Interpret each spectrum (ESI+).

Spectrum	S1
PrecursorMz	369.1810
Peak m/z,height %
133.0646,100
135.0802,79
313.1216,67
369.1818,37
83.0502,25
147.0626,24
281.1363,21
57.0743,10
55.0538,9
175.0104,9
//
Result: Best ion formula, uncertain: C21H25N2O4+. Confidence 0.80. Retention 0.8 min.
Fragment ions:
- 55.0538: C4H7+
- 133.0646: C9H9O+
- 135.0802: C9H11O+
- 369.1818: C21H25N2O4+ (precursor)
Candidates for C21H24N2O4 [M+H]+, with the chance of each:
- COc1ccc(C2(C(=O)Nc3ccc(NC(C)=O)cc3)CCOCC2)cc1: 0.11
- Cc1cc(C)cc(C(=O)N(NC(=O)c2ccc(C(=O)O)cc2)C(C)(C)C)c1: 0.04
- something else: 0.85

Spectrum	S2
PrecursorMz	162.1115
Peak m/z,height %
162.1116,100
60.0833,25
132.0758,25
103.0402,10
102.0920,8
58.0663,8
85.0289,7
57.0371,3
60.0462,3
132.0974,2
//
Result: Composition C7H16NO3+; not identified further. A better scan would help confirm this. Retention 0.4 min.

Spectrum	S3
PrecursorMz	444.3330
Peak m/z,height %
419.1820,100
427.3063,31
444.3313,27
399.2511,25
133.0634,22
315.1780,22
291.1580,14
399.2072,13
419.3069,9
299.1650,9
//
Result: Losses from the precursor: NH3 to 427.3063. No confident formula. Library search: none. Retention 1.2 min.

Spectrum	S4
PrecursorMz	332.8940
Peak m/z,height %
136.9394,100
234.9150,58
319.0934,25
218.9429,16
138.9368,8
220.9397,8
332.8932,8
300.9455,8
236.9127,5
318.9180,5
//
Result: Likely inorganic or metal-containing ion. Confidence 0.80. Retention 0.4 min.

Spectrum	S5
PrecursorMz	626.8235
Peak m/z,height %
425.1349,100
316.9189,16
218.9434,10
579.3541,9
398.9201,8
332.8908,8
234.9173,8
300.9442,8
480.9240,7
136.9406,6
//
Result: Likely inorganic or metal-containing ion. Confidence 0.80. Retention 0.5 min.

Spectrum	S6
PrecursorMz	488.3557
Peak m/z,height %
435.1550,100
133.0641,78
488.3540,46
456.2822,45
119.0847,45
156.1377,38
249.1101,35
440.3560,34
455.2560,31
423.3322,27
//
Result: Fragments with one fitting formula: 119.0847 C9H11+. No confident formula. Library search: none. Retention 1.2 min.

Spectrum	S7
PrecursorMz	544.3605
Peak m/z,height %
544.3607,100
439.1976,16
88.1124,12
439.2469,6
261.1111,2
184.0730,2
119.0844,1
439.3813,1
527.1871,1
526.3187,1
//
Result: Fragments with one fitting formula: 119.0844 C9H11+, 88.1124 C5H14N+. No confident formula. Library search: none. Retention 1.0 min.

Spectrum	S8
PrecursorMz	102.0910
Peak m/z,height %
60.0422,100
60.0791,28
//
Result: Best ion formula, uncertain: C5H12NO+. Some main peaks are unassigned, so the spectrum may be mixed. Retention 0.2 min.

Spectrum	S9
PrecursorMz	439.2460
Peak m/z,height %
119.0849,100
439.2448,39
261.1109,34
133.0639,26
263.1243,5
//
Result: Best ion formula, uncertain: C27H35O5+. Confidence 0.57. Retention 1.0 min.
Fragment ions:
- 119.0849: C9H11+
- 133.0639: C9H9O+
- 261.1109: C15H17O4+
- 439.2448: C27H35O5+ (precursor)

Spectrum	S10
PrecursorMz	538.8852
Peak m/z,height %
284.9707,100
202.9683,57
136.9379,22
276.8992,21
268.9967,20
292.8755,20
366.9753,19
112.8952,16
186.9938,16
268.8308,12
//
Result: Likely inorganic or metal-containing ion. Confidence 0.80. Retention 0.4 min.

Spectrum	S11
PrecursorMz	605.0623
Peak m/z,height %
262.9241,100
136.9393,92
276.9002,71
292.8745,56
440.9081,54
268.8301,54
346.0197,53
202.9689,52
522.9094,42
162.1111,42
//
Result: Likely inorganic or metal-containing ion. Confidence 0.65. Retention 0.4 min.

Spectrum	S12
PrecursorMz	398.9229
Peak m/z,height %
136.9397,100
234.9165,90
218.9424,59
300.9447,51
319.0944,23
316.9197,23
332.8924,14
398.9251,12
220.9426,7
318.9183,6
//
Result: Likely inorganic or metal-containing ion. Confidence 0.80. Retention 0.5 min.

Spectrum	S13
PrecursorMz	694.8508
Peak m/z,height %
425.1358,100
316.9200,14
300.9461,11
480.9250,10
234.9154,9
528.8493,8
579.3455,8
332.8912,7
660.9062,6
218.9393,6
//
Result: Likely inorganic or metal-containing ion. Confidence 0.65. Retention 0.5 min.

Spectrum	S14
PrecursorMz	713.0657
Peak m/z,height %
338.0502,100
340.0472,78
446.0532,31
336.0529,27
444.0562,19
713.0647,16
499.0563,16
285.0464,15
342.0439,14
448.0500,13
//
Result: Tentative formulas, best first: C18H26N4O24P+ 0.14. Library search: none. Retention 0.3 min.

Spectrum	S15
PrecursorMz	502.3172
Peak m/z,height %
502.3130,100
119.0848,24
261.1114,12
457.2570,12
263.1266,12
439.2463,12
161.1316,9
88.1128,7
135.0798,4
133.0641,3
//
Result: Tentative formulas, best first: C29H44NO6+ 0.74. If C29H44NO6+: assigned ions: 457.2570 C27H37O6+, 439.2463 C27H35O5+, 263.1266 C15H19O4+, 261.1114 C15H17O4+, 161.1316 C12H17+, 135.0798 C9H11O+, 133.0641 C9H9O+, 119.0848 C9H11+, 88.1128 C5H14N+. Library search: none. Retention 1.1 min.

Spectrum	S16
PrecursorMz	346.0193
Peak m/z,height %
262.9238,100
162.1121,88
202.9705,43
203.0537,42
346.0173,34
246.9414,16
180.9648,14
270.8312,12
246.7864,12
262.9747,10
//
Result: Likely inorganic or metal-containing ion. Confidence 0.65. Retention 0.4 min.

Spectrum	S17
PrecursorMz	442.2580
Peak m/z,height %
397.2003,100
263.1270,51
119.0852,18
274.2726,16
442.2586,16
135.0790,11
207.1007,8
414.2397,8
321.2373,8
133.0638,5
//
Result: Best ion formula, uncertain: C26H36NO5+. Confidence 0.56. Retention 1.1 min.
Fragment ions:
- 119.0852: C9H11+
- 133.0638: C9H9O+
- 207.1007: C12H15O3+
- 263.1270: C15H19O4+
- 397.2003: C24H29O5+ (loss of C2H7N)
- 442.2586: C26H36NO5+ (precursor)

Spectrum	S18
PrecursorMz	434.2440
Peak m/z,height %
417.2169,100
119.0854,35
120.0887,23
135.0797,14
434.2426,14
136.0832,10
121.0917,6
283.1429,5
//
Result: Losses from the precursor: NH3 to 417.2169. Tentative formulas, best first: C26H32N3O3+ 0.56. The first would be C26H31N3O3 as [M+H]+. If C26H32N3O3+: fragment formulas: 417.2169 C26H29N2O3+, 283.1429 C17H19N2O2+, 135.0797 C9H11O+, 119.0854 C9H11+. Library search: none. Retention 0.6 min.

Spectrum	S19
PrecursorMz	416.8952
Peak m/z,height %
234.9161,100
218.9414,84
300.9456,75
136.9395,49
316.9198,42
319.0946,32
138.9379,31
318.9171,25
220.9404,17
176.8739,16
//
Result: Likely inorganic or metal-containing ion. Confidence 0.80. Retention 0.5 min.

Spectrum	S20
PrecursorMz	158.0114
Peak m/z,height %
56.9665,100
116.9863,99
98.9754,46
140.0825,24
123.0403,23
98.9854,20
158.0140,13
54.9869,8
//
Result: Probably not a sample metabolite as such: calcium adduct ion, CaC4H8NO3+. Confidence 0.87. Retention 0.1 min.

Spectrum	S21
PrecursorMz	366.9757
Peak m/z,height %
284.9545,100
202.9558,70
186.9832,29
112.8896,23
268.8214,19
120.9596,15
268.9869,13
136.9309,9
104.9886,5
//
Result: Likely inorganic or metal-containing ion. Confidence 0.80. Retention 0.4 min.

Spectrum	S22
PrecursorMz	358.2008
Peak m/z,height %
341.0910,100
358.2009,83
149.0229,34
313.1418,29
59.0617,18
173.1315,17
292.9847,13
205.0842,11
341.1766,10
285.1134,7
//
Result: Best ion formula, uncertain: C21H28NO4+. A better scan would help confirm this. Retention 1.1 min.

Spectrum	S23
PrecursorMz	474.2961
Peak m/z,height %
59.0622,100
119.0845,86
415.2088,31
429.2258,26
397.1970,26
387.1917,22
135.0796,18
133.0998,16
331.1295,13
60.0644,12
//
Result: Fragments with one fitting formula: 119.0845 C9H11+. No confident formula. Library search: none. Retention 0.8 min.

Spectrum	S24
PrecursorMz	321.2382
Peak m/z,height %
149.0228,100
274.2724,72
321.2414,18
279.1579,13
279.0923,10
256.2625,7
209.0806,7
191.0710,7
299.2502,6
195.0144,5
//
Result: Best ion formula, uncertain: C18H34NaO3+. Another ion of the same compound would help confirm this. Retention 1.1 min.

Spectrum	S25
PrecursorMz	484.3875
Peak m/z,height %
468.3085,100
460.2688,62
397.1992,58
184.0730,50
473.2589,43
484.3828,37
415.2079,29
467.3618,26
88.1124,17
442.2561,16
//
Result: Losses from the precursor: NH3 to 467.3618. Fragments with one fitting formula: 88.1124 C5H14N+. No confident formula. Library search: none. Retention 1.1 min.

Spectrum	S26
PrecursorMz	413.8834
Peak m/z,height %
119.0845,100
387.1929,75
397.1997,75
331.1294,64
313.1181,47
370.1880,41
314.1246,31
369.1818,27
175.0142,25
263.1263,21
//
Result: Fragments with one fitting formula: 119.0845 C9H11+. No confident formula. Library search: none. Retention 0.8 min.

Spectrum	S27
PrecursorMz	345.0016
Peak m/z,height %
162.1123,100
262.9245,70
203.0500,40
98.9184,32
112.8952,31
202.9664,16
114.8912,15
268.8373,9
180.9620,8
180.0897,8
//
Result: Likely metal adduct ion. Confidence 0.65. Retention 0.4 min.

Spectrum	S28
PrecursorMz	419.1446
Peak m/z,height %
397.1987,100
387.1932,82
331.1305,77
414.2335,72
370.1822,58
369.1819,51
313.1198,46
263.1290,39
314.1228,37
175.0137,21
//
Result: No confident formula. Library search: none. Retention 0.8 min.

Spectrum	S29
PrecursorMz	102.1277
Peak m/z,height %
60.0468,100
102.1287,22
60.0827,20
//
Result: Best ion formula, uncertain: C6H16N+. Some main peaks are unassigned, so the spectrum may be mixed. Retention 1.2 min.

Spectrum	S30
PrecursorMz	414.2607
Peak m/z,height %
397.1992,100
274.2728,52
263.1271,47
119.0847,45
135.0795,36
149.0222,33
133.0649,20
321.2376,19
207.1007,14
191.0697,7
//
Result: Fragments with one fitting formula: 119.0847 C9H11+. No confident formula. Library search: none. Retention 1.1 min.

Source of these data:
Organism: Homo sapiens
Material: plasma
Data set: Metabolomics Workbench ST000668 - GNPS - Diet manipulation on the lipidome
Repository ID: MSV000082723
